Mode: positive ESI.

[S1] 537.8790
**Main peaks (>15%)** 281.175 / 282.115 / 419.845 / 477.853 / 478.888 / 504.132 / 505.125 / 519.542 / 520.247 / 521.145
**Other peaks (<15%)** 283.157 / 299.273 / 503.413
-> Likely inorganic or metal-containing ion. A better scan would help confirm this. Confidence 0.78. Eluted at 5009 s.

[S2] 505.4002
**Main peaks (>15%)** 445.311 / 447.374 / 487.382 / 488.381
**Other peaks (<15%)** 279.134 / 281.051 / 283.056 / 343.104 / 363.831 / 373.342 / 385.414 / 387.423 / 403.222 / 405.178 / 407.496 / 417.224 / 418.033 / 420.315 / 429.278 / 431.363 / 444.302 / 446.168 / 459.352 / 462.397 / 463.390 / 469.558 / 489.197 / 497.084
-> Ion formula probably C30H53N2O4+. Eluted at 5016 s.

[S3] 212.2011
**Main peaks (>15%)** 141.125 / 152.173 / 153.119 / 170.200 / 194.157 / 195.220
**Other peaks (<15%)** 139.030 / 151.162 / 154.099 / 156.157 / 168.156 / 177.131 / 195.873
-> Ion formula probably C13H26NO+. Much of the strong signal is not assigned to this ion. Eluted at 5038 s.

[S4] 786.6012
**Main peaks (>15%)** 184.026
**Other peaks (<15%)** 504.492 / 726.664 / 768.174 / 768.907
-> Ion formula probably C44H85NO8P+. A better scan would help confirm this. Much of the strong signal is not assigned to this ion. Eluted at 5047 s.

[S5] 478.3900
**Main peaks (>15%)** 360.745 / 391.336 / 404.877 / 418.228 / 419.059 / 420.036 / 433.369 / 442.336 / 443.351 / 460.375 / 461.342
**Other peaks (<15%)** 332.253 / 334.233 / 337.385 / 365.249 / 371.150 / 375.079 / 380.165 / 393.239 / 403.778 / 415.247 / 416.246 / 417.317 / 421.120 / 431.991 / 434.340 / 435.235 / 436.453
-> Mass differences fit CH3NO to 433.369. Ion formula probably C29H52NO4+. Much of the strong signal is not assigned to this ion. Eluted at 5048 s.

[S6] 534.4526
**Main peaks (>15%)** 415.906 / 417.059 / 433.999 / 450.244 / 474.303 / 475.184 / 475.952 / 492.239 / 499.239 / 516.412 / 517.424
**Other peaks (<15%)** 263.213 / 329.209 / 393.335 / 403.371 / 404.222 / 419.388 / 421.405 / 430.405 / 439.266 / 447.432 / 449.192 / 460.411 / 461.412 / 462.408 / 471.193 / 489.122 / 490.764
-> Ion formula probably C33H60NO4+. Eluted at 5049 s.

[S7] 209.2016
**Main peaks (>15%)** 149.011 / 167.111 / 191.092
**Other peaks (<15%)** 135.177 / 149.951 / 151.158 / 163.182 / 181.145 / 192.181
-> Ion formula probably C13H25N2+. A better scan would help confirm this. Much of the strong signal is not assigned to this ion. Eluted at 5054 s.

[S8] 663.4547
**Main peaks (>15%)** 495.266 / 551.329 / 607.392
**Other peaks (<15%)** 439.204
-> Mass differences fit C4H8 to 607.392. [M+H]+ of C42H63O4P, probably Tris(2,4-di-tert-butylphenyl)phosphate, CC(C)(C)c1ccc(OP(=O)(Oc2ccc(C(C)(C)C)cc2C(C)(C)C)Oc2ccc(C(C)(C)C)cc2C(C)(C)C)c(C(C)(C)C)c1. Likely class: Organic phosphoric acids and derivatives. Confidence 0.80. Eluted at 5059 s.
Candidates for C42H63O4P [M+H]+, with the chance of each: Tris(2,4-di-tert-butylphenyl)phosphate, CC(C)(C)c1ccc(OP(=O)(Oc2ccc(C(C)(C)C)cc2C(C)(C)C)Oc2ccc(C(C)(C)C)cc2C(C)(C)C)c(C(C)(C)C)c1 (80%) | tris(3,5-ditert-butylphenyl) phosphate, CC(C)(C)c1cc(OP(=O)(Oc2cc(C(C)(C)C)cc(C(C)(C)C)c2)Oc2cc(C(C)(C)C)cc(C(C)(C)C)c2)cc(C(C)(C)C)c1 (4%) | not listed (16%)

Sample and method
Source: Homo sapiens
Acquired on: LTQ Orbitrap Velos
Study design: Lipidomics of primary human airway epithelial cells infected with recombinant icMERS-CoV or mock-treated, sampled over a 0 to 48 h time course. The design compares infected with time-matched mock cells to define the host lipid response.
Preparation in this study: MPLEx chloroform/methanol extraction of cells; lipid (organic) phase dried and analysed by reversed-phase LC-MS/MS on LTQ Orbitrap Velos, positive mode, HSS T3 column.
Material: primary human airway epithelial cells
Time: 48 h
Treatment: icMERS-CoV infection
Method: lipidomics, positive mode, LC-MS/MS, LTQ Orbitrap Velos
Extract: MPLEx chloroform/methanol, lipid phase
Title: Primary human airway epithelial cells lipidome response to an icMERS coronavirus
